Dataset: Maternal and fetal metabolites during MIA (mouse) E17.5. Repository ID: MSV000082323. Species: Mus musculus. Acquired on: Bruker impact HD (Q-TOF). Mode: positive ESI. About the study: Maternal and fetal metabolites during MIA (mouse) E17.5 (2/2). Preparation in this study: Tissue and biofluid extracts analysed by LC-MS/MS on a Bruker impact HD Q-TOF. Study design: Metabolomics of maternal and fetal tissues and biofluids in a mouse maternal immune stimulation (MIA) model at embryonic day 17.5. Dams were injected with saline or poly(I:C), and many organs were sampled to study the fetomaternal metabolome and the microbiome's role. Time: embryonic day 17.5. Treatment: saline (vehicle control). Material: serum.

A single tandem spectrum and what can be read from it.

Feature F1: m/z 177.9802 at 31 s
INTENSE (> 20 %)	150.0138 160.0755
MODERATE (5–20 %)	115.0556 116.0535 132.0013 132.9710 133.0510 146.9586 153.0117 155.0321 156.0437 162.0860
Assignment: Tentative composition C4H4NO5S+. This ion alone may not settle the call. Some main peaks are unassigned, so the spectrum may be mixed.
